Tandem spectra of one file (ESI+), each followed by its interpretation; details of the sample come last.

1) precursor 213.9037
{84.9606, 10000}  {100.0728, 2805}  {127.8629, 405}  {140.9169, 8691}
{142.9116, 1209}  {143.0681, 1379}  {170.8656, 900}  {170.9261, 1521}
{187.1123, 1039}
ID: Likely inorganic or metal-containing ion. Observed at 2.4 min.

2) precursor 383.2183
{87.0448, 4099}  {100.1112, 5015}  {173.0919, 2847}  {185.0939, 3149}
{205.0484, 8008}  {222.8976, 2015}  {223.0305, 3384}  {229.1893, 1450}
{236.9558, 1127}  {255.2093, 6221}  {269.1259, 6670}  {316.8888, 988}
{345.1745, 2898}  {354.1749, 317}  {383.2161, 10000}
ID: Small ions: 100.1112 C6H14N+, 87.0448 C4H7O2+. Formula: undetermined. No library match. Observed at 5.6 min.

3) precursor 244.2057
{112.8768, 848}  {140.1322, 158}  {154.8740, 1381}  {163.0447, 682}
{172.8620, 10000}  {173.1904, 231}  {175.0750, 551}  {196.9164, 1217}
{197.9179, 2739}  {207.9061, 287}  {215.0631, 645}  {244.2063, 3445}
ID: Best ion formula, uncertain: C17H26N+. A better scan would help confirm this. Much of the strong signal is not assigned to this ion. Observed at 3.5 min.

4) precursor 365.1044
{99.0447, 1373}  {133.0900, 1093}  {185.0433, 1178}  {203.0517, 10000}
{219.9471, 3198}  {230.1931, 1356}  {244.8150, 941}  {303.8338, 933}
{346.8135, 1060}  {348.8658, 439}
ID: Precursor loses C6H10O5 to 203.0517. Small ions: 99.0447 C5H7O2+. Candidate ion formulas, none certain: C12H22NaO11+, score 0.23. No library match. Observed at 3.1 min.

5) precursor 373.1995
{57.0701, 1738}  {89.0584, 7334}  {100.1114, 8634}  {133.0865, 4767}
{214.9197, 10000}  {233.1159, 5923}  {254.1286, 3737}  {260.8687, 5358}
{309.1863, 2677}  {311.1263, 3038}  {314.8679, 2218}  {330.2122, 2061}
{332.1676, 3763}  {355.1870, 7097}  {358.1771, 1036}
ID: Small ions: 133.0865 C6H13O3+, 100.1114 C6H14N+, 57.0701 C4H9+. Often a marker: 133.0865 (polyethylene glycol unit); isomers are possible. Formula: undetermined. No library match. Observed at 7.0 min.

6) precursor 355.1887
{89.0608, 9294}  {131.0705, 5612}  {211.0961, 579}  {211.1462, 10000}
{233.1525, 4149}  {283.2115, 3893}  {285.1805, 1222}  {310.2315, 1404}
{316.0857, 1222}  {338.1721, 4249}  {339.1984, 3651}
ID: Best ion formula, uncertain: C20H28NaO4+. A better scan would help confirm this. Observed at 6.7 min.

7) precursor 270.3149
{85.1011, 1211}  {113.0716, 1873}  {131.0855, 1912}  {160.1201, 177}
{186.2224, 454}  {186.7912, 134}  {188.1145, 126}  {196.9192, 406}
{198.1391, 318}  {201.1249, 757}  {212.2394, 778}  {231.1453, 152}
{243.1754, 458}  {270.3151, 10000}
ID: Composition C18H40N+; not identified further. Observed at 7.9 min.

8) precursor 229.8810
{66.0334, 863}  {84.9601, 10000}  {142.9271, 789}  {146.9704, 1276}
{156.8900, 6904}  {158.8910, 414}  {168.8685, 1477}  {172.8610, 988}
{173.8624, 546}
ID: Likely inorganic or metal-containing ion. Observed at 1.1 min.

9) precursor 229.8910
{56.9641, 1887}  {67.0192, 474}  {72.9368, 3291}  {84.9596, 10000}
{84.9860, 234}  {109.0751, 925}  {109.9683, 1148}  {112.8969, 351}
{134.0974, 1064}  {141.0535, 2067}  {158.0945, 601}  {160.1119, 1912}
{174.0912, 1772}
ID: Likely inorganic or metal-containing ion. Observed at 2.9 min.

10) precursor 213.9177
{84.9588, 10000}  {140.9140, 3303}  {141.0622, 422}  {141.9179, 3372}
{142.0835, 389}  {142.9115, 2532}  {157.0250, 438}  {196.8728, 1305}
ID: Likely inorganic or metal-containing ion. Observed at 2.6 min.

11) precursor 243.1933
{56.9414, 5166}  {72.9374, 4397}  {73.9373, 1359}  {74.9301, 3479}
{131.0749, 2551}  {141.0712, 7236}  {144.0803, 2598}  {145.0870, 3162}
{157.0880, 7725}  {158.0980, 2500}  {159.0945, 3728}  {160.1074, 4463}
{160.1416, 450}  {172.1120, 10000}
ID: Formula: undetermined. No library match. Observed at 4.2 min.

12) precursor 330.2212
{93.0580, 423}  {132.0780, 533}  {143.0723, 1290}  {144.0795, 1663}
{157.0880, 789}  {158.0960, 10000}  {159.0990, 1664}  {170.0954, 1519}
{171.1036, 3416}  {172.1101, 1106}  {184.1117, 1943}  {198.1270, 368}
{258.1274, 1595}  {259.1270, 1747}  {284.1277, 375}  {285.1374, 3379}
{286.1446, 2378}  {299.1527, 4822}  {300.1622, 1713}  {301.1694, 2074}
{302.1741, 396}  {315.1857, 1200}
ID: Likely formula C24H27N ([M+H]+, ion C24H28N+). Observed at 3.3 min.

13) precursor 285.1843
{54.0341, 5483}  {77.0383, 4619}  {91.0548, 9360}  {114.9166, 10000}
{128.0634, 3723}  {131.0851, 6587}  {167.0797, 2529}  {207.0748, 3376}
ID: Best ion formula, uncertain: C19H25O2+. Observed at 5.0 min.

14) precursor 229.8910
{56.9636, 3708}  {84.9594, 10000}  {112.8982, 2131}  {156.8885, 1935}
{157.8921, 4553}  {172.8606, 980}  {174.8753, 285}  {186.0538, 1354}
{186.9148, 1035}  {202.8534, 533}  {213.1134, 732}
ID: Likely inorganic or metal-containing ion. Observed at 1.5 min.

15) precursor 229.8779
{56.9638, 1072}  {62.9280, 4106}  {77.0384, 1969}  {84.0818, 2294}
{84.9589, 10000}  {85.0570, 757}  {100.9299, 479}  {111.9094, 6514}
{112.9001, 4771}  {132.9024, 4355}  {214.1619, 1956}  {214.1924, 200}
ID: Likely inorganic or metal-containing ion. Observed at 3.1 min.

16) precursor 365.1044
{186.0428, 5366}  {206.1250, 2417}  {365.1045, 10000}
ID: Best ion formula, uncertain: C12H22NaO11+. A better scan would help confirm this. Observed at 2.3 min.

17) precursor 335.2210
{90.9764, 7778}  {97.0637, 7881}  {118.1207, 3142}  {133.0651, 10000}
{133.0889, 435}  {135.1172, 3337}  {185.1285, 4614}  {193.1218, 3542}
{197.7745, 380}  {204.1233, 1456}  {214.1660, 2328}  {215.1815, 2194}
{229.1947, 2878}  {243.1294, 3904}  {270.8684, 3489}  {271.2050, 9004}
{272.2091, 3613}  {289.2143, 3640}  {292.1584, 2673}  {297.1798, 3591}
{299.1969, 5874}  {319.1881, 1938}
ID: Composition C20H31O4+; not identified further. Observed at 5.9 min.

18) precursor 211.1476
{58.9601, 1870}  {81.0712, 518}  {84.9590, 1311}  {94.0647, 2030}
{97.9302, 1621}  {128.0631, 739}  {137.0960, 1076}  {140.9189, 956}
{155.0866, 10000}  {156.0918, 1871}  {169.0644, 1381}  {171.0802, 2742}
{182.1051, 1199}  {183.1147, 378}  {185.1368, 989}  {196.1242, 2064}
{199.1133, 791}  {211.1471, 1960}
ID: Best ion formula, uncertain: C16H19+. May be an in-source fragment. Observed at 8.4 min.

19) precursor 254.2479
{55.0543, 4260}[C4H7+]  {67.0538, 2345}[C5H7+]  {70.0662, 1223}  {71.0494, 1272}[C4H7O+]
{74.0667, 2856}  {81.0704, 293}  {83.0852, 2686}[C6H11+]  {123.1168, 340}
{140.9150, 2507}  {145.1004, 1274}  {149.0942, 668}  {156.0999, 815}
{160.9209, 2312}  {167.0526, 1619}  {172.1701, 10000}[C10H22NO+ (C6H10 lost)]  {173.1716, 3257}
{174.1877, 266}  {181.0609, 1898}  {208.9241, 437}  {210.9035, 184}
{227.1417, 392}  {238.2125, 1323}
ID: Likely formula C16H31NO ([M+H]+, ion C16H32NO+). Observed at 5.8 min.

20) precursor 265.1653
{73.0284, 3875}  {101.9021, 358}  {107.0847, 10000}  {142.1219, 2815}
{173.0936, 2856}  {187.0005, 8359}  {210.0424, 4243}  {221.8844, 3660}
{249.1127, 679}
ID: Small ions: 107.0847 C8H11+, 73.0284 C3H5O2+. Formula: undetermined. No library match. Observed at 5.2 min.

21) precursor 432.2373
{53.0393, 679}[C4H5+]  {55.0184, 837}[C3H3O+]  {55.0554, 1200}  {57.0341, 2040}[C3H5O+]
{69.0353, 1626}  {71.0494, 503}[C4H7O+]  {79.0553, 1582}  {86.0323, 583}
{91.0550, 7778}[C7H7+]  {92.0581, 655}  {103.0541, 1135}[C8H7+]  {105.0704, 1476}[C8H9+]
{106.0731, 466}  {107.0861, 10000}[C8H11+]  {108.0897, 823}  {118.0743, 447}
{119.0860, 9238}[C9H11+]  {120.0890, 1772}  {133.0668, 536}  {135.0781, 760}[C7H12NaO+]
{145.0993, 486}  {213.0258, 576}
ID: Best ion formula, uncertain: C23H31N5NaO2+. Observed at 7.6 min.

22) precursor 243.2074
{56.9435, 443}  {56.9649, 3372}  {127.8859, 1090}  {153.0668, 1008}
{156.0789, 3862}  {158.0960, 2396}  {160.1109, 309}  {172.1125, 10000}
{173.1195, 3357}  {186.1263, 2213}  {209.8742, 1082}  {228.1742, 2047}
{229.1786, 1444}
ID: Formula: undetermined. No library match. Observed at 4.4 min.

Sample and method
Sample origin: Tolypocladium inflatum
Acquired on: 6545 Q-TOF LC/MS
Preparation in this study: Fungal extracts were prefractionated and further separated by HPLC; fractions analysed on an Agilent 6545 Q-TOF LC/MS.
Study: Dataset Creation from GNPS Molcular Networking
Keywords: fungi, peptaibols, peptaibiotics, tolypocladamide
